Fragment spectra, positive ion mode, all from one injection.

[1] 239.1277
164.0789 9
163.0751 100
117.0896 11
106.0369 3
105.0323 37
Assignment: C13H19O4+; most likely C13H18O4 as [M+H]+. No structure assigned. This scan alone may not settle the call. RT 4.0 min.
Assigned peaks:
105.0323 = C7H5O+
117.0896 = C6H13O2+
163.0751 = C10H11O2+ (C3H8O2 lost)
Structure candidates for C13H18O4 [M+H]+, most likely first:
1-(2-hydroxypropoxy)propan-2-yl benzoate, CC(O)COCC(C)OC(=O)c1ccccc1 0.17
1-(1-hydroxypropan-2-yloxy)propan-2-yl benzoate, CC(CO)OCC(C)OC(=O)c1ccccc1 0.08
2-(2-hydroxypropoxy)propyl benzoate, CC(O)COC(C)COC(=O)c1ccccc1 0.08
3-(3-hydroxypropoxy)propyl benzoate, O=C(OCCCOCCCO)c1ccccc1 0.05
2-(1-hydroxypropan-2-yloxy)propyl benzoate, CC(CO)OC(C)COC(=O)c1ccccc1 0.04
not listed 0.58

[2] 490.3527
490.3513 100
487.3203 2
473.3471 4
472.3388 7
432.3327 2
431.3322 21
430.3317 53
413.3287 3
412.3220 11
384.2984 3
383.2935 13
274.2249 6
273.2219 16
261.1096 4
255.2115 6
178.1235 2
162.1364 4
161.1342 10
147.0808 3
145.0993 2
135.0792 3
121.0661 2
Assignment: Composition C29H48NO5+; not identified further. This scan alone may not settle the call. RT 4.0 min.

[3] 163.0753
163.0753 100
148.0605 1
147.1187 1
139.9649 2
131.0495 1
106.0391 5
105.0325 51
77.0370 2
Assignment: C10H11O2+; most likely C10H10O2 as [M+H]+. No structure assigned. This scan alone may not settle the call. RT 3.9 min.
Assigned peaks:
105.0325 = C7H5O+ (C3H6O lost)
163.0753 = C10H11O2+ precursor
Structure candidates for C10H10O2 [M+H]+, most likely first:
Allyl benzoate, C=CCOC(=O)c1ccccc1 0.31
Benzoylacetone, CC(=O)CC(=O)c1ccccc1 0.17
1-(7-methoxycyclohepta-1,3,4,6-tetraen-1-yl)ethanone, COC1=CC=C=CC=C1C(C)=O 0.14
not listed 0.38

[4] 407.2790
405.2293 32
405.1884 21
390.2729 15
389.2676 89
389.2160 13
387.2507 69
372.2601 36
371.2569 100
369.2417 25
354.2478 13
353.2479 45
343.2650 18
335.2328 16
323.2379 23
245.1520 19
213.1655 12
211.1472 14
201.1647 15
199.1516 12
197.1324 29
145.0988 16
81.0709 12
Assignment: Composition C24H39O5+; not identified further. RT 3.8 min.

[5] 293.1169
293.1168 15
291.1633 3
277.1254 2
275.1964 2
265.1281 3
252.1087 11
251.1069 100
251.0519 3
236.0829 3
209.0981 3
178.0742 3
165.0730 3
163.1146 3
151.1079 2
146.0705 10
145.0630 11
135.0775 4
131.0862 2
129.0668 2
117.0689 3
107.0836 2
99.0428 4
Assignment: Composition C19H17O3+; not identified further. This scan alone may not settle the call. RT 3.9 min.

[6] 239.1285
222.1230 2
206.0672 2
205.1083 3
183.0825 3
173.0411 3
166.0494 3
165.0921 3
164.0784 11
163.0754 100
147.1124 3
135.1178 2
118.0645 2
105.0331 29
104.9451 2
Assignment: C13H19O4+; most likely C13H18O4 as [M+H]+. No structure assigned. This scan alone may not settle the call. RT 3.9 min.
Assigned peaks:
105.0331 = C7H5O+
163.0754 = C10H11O2+ (C3H8O2 lost)
Structure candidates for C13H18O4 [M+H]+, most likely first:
1-(2-hydroxypropoxy)propan-2-yl benzoate, CC(O)COCC(C)OC(=O)c1ccccc1 0.17
1-(1-hydroxypropan-2-yloxy)propan-2-yl benzoate, CC(CO)OCC(C)OC(=O)c1ccccc1 0.08
2-(2-hydroxypropoxy)propyl benzoate, CC(O)COC(C)COC(=O)c1ccccc1 0.08
3-(3-hydroxypropoxy)propyl benzoate, O=C(OCCCOCCCO)c1ccccc1 0.05
2-(1-hydroxypropan-2-yloxy)propyl benzoate, CC(CO)OC(C)COC(=O)c1ccccc1 0.04
not listed 0.58

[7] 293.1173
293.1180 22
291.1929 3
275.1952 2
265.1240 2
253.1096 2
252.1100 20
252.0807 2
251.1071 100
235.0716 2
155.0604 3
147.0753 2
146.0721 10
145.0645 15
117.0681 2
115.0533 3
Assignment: Composition C19H17O3+; not identified further. This scan alone may not settle the call. RT 3.9 min.

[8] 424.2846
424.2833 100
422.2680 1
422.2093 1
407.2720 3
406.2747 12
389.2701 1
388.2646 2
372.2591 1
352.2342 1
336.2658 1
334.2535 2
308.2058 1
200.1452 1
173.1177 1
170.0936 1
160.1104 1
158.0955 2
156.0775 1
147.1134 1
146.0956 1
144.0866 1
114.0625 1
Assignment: Best ion formula, uncertain: C27H38NO3+. RT 3.8 min.

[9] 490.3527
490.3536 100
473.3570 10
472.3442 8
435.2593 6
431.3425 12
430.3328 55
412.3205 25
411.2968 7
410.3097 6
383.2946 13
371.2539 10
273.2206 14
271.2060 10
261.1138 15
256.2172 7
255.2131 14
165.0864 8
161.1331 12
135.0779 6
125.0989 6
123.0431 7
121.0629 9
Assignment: Best ion formula, uncertain: C29H48NO5+. RT 4.0 min.

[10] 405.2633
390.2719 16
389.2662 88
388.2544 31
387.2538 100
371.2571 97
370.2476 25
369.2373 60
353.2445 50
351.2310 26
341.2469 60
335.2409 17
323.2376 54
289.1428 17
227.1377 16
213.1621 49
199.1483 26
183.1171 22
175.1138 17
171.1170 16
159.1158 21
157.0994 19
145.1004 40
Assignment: C24H37O5+; most likely C24H36O5 as [M+H]+. No structure assigned. RT 3.8 min.

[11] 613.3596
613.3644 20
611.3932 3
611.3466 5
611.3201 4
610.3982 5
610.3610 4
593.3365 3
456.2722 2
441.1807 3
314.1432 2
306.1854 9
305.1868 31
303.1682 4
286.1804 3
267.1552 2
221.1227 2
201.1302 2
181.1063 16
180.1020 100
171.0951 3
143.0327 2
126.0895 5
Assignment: Best ion formula, uncertain: C33H49N4O7+. RT 3.9 min.
Assigned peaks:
180.1020 = C10H14NO2+
303.1682 = C17H23N2O3+
305.1868 = C20H23N3+•
613.3644 = C33H49N4O7+ precursor

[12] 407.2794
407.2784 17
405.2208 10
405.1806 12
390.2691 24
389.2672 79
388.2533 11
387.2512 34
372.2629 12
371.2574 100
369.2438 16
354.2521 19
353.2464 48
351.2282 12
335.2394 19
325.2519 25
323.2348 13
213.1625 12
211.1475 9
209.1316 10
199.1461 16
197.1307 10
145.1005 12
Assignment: [M+H]+ of C24H38O5; best candidate, uncertain: 3-alpha-7-beta-12-keto, CC(CCC(=O)O)C1CCC2C3C(O)CC4CC(O)CCC4(C)C3CC(=O)C12C. RT 3.8 min.
Assigned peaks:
145.1005 = C11H13+
197.1307 = C15H17+
209.1316 = C16H17+
211.1475 = C16H19+
213.1625 = C16H21+
323.2348 = C23H31O+ (CH8O4 lost)
325.2519 = C23H33O+ (CH6O4 lost)
353.2464 = C24H33O2+ (3 H2O lost)
371.2574 = C24H35O3+ (2 H2O lost)
389.2672 = C24H37O4+ (H2O lost)
407.2784 = C24H39O5+ precursor
Structure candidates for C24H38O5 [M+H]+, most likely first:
3-alpha-7-beta-12-keto, CC(CCC(=O)O)C1CCC2C3C(O)CC4CC(O)CCC4(C)C3CC(=O)C12C 0.55
3alpha,12beta-Dihydroxy-11-oxo-5beta-cholan-24-oic Acid, CC(CCC(=O)O)C1CCC2C3CCC4CC(O)CCC4(C)C3C(=O)C(O)C12C 0.05
CC(CCC(=O)O)C1CC(=O)C2C3CCC4CC(O)CCC4(C)C3CC(O)C12C 0.04
not listed 0.36

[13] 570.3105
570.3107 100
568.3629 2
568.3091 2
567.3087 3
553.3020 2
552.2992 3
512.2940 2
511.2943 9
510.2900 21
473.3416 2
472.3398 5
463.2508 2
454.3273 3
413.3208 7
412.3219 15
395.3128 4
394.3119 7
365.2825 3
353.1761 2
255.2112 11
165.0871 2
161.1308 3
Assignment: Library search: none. No formula scored well. Losses from the precursor: H2O to 552.2992. RT 3.8 min.

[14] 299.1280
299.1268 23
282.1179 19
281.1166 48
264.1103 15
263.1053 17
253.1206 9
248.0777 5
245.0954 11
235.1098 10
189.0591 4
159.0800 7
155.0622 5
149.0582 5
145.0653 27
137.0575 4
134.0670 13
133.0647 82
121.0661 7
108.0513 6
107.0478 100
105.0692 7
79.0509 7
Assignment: Tentatively Enterolactone, O=C1OCC(Cc2cccc(O)c2)C1Cc1cccc(O)c1 or a related isomer (C18H18O4, [M+H]+). This scan alone may not settle the call. RT 3.8 min.
Assigned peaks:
105.0692 = C8H9+
107.0478 = C7H7O+
133.0647 = C9H9O+
149.0582 = C9H9O2+
159.0800 = C11H11O+
245.0954 = C18H13O+ (3 H2O lost)
253.1206 = C17H17O2+ (CH2O2 lost)
263.1053 = C18H15O2+ (2 H2O lost)
281.1166 = C18H17O3+ (H2O lost)
299.1268 = C18H19O4+ precursor
Structure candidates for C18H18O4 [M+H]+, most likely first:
Enterolactone, O=C1OCC(Cc2cccc(O)c2)C1Cc1cccc(O)c1 0.29
3,4-bis[(4-hydroxyphenyl)methyl]oxolan-2-one, O=C1OCC(Cc2ccc(O)cc2)C1Cc1ccc(O)cc1 0.07
not listed 0.64

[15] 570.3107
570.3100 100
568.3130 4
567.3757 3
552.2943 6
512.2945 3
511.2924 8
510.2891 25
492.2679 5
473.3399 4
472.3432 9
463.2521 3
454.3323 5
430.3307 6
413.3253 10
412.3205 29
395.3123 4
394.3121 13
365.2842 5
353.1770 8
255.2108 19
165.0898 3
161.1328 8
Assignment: C29H48NO8S+; most likely C29H47NO8S as [M+H]+. No structure assigned. RT 3.8 min.

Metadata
Organism: Homo sapiens
Instrument: maXis
Material: feces
Project: Danone fermentation study
